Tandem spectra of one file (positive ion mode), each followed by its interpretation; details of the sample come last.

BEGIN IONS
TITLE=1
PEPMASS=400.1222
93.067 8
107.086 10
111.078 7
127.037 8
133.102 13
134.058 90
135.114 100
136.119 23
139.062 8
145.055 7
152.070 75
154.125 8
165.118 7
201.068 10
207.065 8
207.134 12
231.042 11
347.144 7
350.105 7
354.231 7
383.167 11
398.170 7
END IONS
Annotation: Ion formula probably C17H22NO10+. Another ion of the same compound would help confirm this. Confidence 0.55. tR 161 s.
Peak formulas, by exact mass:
- 350.105: C13H20NO10+
- 207.065: C11H11O4+
- 201.068: C16H9+
- 152.070: C8H10NO2+
- 134.058: C8H8NO+
- 133.102: C10H13+
- 107.086: C8H11+

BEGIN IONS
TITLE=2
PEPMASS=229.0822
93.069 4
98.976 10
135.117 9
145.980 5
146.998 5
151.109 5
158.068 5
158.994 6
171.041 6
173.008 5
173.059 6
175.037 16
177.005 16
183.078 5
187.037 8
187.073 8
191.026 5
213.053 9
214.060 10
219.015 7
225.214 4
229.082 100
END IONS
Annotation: Ion formula probably C12H14NaO3+. A better scan would help confirm this. tR 162 s.

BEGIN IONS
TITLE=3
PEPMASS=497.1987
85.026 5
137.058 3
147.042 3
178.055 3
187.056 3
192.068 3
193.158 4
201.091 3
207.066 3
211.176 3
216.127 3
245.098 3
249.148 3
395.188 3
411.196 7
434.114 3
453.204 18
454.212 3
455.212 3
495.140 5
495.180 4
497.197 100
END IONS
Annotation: The ion is C22H34NaO11+. Another ion of the same compound would help confirm this. tR 163 s.

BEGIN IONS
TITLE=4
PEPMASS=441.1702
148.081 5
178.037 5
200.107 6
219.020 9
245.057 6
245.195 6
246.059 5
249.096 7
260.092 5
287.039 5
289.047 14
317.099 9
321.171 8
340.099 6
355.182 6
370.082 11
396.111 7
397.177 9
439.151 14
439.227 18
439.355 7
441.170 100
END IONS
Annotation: Ion formula probably C19H30NaO10+. A better scan would help confirm this. tR 164 s.

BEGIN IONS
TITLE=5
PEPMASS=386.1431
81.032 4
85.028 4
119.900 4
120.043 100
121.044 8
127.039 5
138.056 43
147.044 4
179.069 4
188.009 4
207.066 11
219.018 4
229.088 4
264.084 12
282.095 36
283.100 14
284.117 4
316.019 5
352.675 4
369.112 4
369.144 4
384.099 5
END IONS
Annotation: C17H24NO9+; most likely C17H23NO9 as [M+H]+. No structure assigned. Likely class: Benzene and substituted derivatives. Confidence 0.83. tR 164 s.
Peak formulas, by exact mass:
- 207.066: C11H11O4+
- 138.056: C7H8NO2+
- 127.039: C6H7O3+
- 120.043: C7H6NO+

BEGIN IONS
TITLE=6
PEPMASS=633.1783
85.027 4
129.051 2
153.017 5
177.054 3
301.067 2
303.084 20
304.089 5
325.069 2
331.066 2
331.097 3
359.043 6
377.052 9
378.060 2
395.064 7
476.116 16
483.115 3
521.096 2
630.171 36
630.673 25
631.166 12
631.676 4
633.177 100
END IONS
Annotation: The ion is C28H34NaO15+. tR 165 s.

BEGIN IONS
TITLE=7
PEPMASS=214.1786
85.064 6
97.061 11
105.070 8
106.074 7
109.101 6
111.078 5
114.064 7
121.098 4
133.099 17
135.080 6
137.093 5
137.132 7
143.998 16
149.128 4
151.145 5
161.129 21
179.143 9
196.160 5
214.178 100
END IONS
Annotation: The ion is C12H24NO2+. A better scan would help confirm this. tR 166 s.

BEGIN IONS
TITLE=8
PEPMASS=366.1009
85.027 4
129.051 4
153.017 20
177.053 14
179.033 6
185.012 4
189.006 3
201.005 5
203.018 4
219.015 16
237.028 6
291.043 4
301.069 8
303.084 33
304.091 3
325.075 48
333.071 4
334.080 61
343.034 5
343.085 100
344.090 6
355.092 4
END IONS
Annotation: Ion formula probably C17H20NO6S+. A better scan would help confirm this. Much of the strong signal is not assigned to this ion. tR 166 s.

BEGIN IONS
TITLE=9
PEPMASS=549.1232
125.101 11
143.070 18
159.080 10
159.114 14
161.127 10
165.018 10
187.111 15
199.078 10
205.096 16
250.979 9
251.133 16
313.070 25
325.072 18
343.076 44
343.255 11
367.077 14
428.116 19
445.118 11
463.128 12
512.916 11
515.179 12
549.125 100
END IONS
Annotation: Ion formula probably C25H25O14+. A better scan would help confirm this. tR 166 s.

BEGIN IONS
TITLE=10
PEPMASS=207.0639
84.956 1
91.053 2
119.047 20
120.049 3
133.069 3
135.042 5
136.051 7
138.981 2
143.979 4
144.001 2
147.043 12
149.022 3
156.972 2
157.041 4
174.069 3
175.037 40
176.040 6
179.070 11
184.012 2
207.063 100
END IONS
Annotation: The ion is C11H11O4+. A better scan would help confirm this. tR 168 s.

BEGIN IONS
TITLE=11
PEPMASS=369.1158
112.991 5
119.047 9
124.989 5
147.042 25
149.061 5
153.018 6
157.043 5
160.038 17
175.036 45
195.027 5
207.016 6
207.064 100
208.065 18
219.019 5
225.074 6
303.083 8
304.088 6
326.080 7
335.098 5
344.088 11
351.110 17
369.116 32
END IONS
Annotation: Ion formula probably C17H21O9+. Confidence 0.57. tR 169 s.
Peak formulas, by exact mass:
- 369.116: C17H21O9+ (precursor)
- 351.110: C17H19O8+
- 225.074: C11H13O5+
- 207.064: C11H11O4+
- 195.027: C9H7O5+
- 153.018: C7H5O4+
- 149.061: C9H9O2+

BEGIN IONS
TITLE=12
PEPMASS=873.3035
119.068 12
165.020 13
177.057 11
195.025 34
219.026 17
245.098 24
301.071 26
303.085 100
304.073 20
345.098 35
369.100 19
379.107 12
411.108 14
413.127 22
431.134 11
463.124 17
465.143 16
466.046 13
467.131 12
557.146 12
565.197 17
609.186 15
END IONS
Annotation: Ion formula probably C39H53O22+. Confidence 0.56. tR 170 s.
Candidates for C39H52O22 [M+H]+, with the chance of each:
- COc1cc(C2CC(=O)c3c(O)cc(OC4OC(COC(=O)CC(C)(C)O)C(O)C(O)C4OC4OC(C)C(O)C(OC5OC(CO)C(O)C(O)C5O)C4O)cc3O2)ccc1O (in silico), p=0.10
- other, p=0.90
Peak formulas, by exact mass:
- 565.197: C20H37O18+
- 557.146: C24H29O15+
- 463.124: C22H23O11+
- 431.134: C22H23O9+
- 413.127: C15H25O13+
- 411.108: C22H19O8+
- 379.107: C11H23O14+
- 345.098: C18H17O7+
- 303.085: C16H15O6+
- 301.071: C16H13O6+

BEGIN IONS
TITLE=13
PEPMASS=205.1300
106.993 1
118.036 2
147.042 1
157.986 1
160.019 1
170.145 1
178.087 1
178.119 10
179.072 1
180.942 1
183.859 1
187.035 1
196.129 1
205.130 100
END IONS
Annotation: Ion formula probably C10H18N2NaO+. A better scan would help confirm this. Confidence 0.82. tR 172 s.
Peak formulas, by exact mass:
- 205.130: C10H18N2NaO+ (precursor)
- 178.119: C9H17NNaO+

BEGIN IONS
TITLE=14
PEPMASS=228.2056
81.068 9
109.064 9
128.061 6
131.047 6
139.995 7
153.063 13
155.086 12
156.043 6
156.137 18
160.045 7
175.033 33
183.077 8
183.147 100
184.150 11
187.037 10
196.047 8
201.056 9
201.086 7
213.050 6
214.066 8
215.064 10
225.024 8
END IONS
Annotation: Neutral losses: C2H7N to 183.147. No formula scored well. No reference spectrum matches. tR 173 s.

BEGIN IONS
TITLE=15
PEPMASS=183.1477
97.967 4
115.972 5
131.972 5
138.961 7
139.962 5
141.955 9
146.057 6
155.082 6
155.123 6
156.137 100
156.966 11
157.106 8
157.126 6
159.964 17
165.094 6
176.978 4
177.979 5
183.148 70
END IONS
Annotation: C10H19N2O+; most likely C10H18N2O as [M+H]+. No structure assigned. A better scan would help confirm this. Confidence 0.86. tR 174 s.
Peak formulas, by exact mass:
- 183.148: C10H19N2O+ (precursor)
- 156.137: C9H18NO+

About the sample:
Organism: Citrus sinensis
Instrument: maXis 4G
Preparation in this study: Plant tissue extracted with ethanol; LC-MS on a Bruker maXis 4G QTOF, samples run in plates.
Run details: strain: Valencia; hlb disease rating: 5; material: Roots; genotype: rootstock: Swingle
Title: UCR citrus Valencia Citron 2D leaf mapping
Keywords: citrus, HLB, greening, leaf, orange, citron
